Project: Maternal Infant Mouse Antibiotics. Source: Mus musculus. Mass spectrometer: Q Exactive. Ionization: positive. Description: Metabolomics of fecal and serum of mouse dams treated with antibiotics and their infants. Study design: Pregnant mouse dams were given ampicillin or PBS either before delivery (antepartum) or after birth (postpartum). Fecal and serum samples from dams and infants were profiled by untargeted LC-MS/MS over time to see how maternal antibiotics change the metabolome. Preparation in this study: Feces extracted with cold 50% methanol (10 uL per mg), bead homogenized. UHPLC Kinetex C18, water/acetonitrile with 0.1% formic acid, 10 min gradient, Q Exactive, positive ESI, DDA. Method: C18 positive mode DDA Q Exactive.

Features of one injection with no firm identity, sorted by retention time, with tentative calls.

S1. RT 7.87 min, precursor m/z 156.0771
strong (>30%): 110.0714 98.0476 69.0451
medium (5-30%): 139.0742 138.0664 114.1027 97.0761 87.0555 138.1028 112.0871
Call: [M+H]+ of C6H9N3O2, probably histidine, NC(Cc1c[nH]cn1)C(=O)O.
Annotated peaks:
- 69.0451: C3H5N2+ (C3H5NO2 lost)
- 87.0555: C3H7N2O+ (C3H3NO lost)
- 97.0761: C5H9N2+ (CHNO2 lost)
- 110.0714: C5H8N3+ histidine immonium
- 112.0871: C5H10N3+ (CO2 lost)
- 138.0664: C6H8N3O+ (H2O lost)
- 139.0742: C6H9N3O+•
Possible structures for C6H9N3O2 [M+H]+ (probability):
- histidine, NC(Cc1c[nH]cn1)C(=O)O: 77%
- something else: 23%

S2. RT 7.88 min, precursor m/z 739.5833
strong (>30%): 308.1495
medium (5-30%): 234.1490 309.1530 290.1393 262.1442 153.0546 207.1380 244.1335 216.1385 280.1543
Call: Ion formula probably C45H80NaO6+. Another ion of the same compound would help confirm this. Much of the strong signal is not assigned to this ion.

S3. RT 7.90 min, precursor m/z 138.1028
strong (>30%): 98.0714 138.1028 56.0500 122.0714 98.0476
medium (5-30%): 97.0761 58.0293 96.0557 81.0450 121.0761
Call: Likely formula C7H11N3 ([M+H]+, ion C7H12N3+).
Annotated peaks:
- 56.0500: C3H6N+ (C4H6N2 lost)
- 81.0450: C4H5N2+ (C3H7N lost)
- 96.0557: C4H6N3+ (C3H6 lost)
- 97.0761: C5H9N2+ (C2H3N lost)
- 98.0714: C4H8N3+ (C3H4 lost)
- 121.0761: C7H9N2+ (NH3 lost)
- 122.0714: C6H8N3+ (CH4 lost)
- 138.1028: C7H12N3+ precursor

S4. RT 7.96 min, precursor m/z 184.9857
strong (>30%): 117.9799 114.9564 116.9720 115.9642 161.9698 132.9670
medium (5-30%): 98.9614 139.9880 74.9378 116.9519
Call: Reads as inorganic or metal-containing ion. This scan alone may not settle the call.

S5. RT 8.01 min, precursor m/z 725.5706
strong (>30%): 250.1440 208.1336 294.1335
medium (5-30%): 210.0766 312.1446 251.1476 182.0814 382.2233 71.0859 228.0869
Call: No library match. Formula: undetermined. By mass alone: 71.0859 C5H11+.

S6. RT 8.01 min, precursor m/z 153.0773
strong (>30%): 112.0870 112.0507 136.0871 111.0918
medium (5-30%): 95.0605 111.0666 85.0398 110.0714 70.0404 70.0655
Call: Ion formula probably C6H9N4O+.
Annotated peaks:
- 70.0655: C4H8N+ (C2HN3O lost)
- 85.0398: C3H5N2O+ (C3H4N2 lost)
- 95.0605: C5H7N2+ (CH2N2O lost)
- 110.0714: C5H8N3+ (HNCO lost)
- 111.0666: C4H7N4+ (C2H2O lost)
- 112.0507: C4H6N3O+ (C2H3N lost)

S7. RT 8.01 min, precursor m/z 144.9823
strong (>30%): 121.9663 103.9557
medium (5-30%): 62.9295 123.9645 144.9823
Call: Reads as inorganic or metal-containing ion.

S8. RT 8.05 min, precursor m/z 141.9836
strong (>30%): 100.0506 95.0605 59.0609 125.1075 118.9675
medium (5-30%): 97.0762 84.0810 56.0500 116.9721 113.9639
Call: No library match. Formula: undetermined.

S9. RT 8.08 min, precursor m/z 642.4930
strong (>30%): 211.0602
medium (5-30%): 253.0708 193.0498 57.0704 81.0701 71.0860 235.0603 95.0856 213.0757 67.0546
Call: Likely formula C36H64O8 ([M+NH4]+, ion C36H68NO8+). This scan alone may not settle the call.
Annotated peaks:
- 57.0704: C4H9+
- 67.0546: C5H7+
- 71.0860: C5H11+
- 81.0701: C6H9+
- 95.0856: C7H11+
- 193.0498: C10H9O4+
- 211.0602: C10H11O5+
- 213.0757: C10H13O5+
- 235.0603: C12H11O5+
- 253.0708: C12H13O6+

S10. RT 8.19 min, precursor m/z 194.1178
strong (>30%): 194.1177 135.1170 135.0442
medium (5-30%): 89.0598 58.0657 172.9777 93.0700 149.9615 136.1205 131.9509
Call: Ion formula probably C11H16NO2+.
Annotated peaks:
- 58.0657: C3H8N+ (C8H8O2 lost)
- 93.0700: C7H9+ (C4H7NO2 lost)
- 135.0442: C8H7O2+ (C3H9N lost)
- 135.1170: C10H15+ (CHNO2 lost)
- 194.1177: C11H16NO2+ precursor
Possible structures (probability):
- (3-carboxyphenyl)methyl-trimethylazanium, C[N+](C)(C)Cc1cccc(C(=O)O)c1 as [M]+: 30%
- (4-carboxyphenyl)methyl-trimethylazanium, C[N+](C)(C)Cc1ccc(C(=O)O)cc1 as [M]+: 17%
- 1,3-Benzodioxolylbutanamine, CCC(N)Cc1ccc2c(c1)OCO2 as [M+H]+: 7%
- something else: 46%

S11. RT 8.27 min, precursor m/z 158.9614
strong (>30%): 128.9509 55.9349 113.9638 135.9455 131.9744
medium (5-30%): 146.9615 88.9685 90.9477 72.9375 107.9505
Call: Reads as inorganic or metal-containing ion.

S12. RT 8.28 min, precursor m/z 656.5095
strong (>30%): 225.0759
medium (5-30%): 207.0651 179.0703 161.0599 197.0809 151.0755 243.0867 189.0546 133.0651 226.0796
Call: Likely formula C37H66O8 ([M+NH4]+, ion C37H70NO8+).
Annotated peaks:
- 133.0651: C9H9O+
- 151.0755: C9H11O2+
- 161.0599: C10H9O2+
- 179.0703: C10H11O3+
- 189.0546: C11H9O3+
- 197.0809: C10H13O4+
- 207.0651: C11H11O4+
- 225.0759: C11H13O5+
- 243.0867: C11H15O6+

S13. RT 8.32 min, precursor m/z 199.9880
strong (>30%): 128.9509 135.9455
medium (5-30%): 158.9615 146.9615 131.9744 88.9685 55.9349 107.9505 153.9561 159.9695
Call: Reads as inorganic or metal-containing ion.

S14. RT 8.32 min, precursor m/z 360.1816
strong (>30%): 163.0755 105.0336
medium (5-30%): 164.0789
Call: Tentatively Di(propylene glycol) dibenzoate, CC(COCC(C)OC(=O)c1ccccc1)OC(=O)c1ccccc1 (C20H22O5, [M+NH4]+).
Annotated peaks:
- 105.0336: C7H5O+
- 163.0755: C10H11O2+ (C10H15NO3 lost)
Possible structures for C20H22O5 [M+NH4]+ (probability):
- Di(propylene glycol) dibenzoate, CC(COCC(C)OC(=O)c1ccccc1)OC(=O)c1ccccc1: 63%
- 2-(2-benzoyloxypropoxy)propyl benzoate, CC(COC(=O)c1ccccc1)OCC(C)OC(=O)c1ccccc1: 14%
- 2-(1-benzoyloxypropan-2-yloxy)propyl benzoate, CC(COC(=O)c1ccccc1)OC(C)COC(=O)c1ccccc1: 6%
- 3-(3-benzoyloxypropoxy)propyl benzoate, O=C(OCCCOCCCOC(=O)c1ccccc1)c1ccccc1: 4%
- something else: 13%

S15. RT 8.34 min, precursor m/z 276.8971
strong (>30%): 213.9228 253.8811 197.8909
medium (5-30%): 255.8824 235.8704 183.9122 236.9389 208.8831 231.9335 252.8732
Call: Reads as inorganic or metal-containing ion.

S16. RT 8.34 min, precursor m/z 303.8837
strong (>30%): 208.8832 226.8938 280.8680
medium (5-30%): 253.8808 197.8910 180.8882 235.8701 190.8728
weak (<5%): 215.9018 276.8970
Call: Reads as inorganic or metal-containing ion.

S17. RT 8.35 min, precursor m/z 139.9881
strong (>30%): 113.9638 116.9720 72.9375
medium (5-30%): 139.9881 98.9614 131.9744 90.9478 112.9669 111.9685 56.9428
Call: Reads as inorganic or metal-containing ion.

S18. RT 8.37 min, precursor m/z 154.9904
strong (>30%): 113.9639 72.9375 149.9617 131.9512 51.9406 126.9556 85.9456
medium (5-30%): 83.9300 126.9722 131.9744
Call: Reads as inorganic or metal-containing ion.

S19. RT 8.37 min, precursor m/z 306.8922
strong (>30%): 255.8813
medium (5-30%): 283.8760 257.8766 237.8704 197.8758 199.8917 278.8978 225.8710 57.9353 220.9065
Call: Reads as inorganic or metal-containing ion.

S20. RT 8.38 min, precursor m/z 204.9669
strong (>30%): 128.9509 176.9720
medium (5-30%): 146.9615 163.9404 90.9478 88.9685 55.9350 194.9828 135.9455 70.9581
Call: Reads as inorganic or metal-containing ion.

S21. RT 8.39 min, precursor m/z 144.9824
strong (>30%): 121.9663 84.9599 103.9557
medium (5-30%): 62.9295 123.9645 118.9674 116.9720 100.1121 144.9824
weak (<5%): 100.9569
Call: Reads as inorganic or metal-containing ion.

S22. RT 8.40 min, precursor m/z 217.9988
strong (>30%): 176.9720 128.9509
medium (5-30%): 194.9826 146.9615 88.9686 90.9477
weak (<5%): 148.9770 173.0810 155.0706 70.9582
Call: Reads as inorganic or metal-containing ion.

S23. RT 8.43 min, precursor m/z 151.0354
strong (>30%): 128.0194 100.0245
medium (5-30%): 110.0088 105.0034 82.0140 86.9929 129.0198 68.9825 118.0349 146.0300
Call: Reads as magnesium adduct ion (MgC5H7N2O2+).

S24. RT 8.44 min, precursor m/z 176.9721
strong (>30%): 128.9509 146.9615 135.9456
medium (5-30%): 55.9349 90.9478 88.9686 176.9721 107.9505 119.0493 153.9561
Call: Reads as inorganic or metal-containing ion.

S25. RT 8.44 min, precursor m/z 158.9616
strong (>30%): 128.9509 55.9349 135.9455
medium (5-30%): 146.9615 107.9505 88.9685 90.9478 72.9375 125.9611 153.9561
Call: Reads as inorganic or metal-containing ion.

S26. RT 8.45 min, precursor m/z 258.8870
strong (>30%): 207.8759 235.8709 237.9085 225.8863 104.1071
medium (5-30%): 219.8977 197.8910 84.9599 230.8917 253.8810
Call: Reads as inorganic or metal-containing ion.

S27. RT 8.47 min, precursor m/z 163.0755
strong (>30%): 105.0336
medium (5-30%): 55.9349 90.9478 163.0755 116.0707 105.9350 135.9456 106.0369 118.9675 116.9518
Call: Ion formula probably C10H11O2+. May be an in-source fragment.
Annotated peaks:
- 105.0336: C7H5O+ (C3H6O lost)
- 163.0755: C10H11O2+ precursor

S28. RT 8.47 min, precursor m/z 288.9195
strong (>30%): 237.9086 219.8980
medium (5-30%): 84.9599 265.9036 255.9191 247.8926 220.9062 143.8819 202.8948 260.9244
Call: Reads as inorganic or metal-containing ion.

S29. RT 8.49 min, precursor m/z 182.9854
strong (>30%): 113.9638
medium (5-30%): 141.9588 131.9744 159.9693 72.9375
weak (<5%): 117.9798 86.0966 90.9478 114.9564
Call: Reads as inorganic or metal-containing ion.

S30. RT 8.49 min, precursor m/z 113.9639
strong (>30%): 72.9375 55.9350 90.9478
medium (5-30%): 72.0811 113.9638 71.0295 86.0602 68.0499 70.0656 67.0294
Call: Reads as iron adduct ion (FeC2H4NO+).
